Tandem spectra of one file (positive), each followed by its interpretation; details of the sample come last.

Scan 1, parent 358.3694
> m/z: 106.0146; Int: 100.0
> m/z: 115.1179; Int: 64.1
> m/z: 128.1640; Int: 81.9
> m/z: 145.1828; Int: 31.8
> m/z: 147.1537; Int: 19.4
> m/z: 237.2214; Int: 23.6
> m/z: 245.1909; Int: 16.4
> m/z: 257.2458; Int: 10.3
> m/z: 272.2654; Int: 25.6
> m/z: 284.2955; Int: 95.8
Best ion formula, uncertain: C22H48NO2+. Much of the strong signal is not assigned to this ion. tR 17.9 min.

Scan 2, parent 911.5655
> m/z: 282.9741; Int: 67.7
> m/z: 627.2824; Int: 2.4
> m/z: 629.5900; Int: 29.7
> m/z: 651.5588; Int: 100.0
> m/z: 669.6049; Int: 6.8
Tentatively the lipid PI 40:6 (C49H83O13P, [M+H]+). A better scan would help confirm this. tR 18.0 min.
Peak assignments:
629.5900 = C42H77O3+
651.5588 = C40H75O6+

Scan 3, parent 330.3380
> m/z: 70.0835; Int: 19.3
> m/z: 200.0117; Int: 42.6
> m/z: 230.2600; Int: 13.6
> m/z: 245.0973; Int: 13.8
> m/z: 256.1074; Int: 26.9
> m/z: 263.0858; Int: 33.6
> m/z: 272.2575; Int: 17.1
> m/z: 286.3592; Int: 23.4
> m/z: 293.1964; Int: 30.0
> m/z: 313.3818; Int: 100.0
Best ion formula, uncertain: C20H44NO2+. Much of the strong signal is not assigned to this ion. tR 18.0 min.

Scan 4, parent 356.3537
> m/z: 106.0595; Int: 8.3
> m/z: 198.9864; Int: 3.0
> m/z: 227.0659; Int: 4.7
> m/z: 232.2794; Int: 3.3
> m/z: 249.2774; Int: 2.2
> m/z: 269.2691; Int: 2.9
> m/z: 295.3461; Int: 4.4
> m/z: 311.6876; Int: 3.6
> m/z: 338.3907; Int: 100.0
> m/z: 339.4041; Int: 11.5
Composition C22H46NO2+; not identified further. A better scan would help confirm this. Much of the strong signal is not assigned to this ion. tR 18.0 min.

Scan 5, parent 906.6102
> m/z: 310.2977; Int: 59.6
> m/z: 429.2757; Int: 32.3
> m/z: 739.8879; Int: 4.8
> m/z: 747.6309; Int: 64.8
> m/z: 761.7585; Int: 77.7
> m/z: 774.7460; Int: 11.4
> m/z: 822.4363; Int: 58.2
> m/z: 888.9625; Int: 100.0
Best ion formula, uncertain: C47H89NO13P+. A better scan would help confirm this. Much of the strong signal is not assigned to this ion. tR 18.1 min.

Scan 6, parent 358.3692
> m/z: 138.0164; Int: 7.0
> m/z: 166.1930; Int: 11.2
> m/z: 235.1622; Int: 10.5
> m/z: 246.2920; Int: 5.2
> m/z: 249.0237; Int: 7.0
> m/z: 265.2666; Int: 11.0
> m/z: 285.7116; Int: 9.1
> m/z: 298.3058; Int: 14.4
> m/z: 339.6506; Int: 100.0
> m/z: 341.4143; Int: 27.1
Best ion formula, uncertain: C22H48NO2+. A better scan would help confirm this. Much of the strong signal is not assigned to this ion. tR 18.1 min.

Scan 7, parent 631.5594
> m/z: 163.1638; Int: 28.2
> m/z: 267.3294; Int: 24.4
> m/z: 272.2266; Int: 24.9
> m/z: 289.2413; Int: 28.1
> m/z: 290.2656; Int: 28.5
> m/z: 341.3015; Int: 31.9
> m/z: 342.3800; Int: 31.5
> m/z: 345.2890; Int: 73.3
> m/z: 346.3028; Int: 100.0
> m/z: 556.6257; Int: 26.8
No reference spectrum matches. No formula scored well. tR 18.1 min.

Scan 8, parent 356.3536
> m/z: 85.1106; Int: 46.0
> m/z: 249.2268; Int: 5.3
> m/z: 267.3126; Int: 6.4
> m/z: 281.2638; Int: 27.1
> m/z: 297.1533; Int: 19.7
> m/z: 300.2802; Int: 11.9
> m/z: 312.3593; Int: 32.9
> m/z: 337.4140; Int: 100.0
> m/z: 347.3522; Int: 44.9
Best ion formula, uncertain: C22H46NO2+. Much of the strong signal is not assigned to this ion. tR 18.1 min.

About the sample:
Sample origin: Homo sapiens
Acquired on: LTQ Orbitrap Velos
Preparation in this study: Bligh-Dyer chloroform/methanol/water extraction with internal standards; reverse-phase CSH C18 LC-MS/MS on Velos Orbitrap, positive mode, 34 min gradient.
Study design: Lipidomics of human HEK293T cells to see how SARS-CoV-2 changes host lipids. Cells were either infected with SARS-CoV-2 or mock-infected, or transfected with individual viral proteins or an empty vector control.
Treatment: viral protein NSP6 plasmid
Material: cells
Time: 48 h
Strain: HEK293T
Data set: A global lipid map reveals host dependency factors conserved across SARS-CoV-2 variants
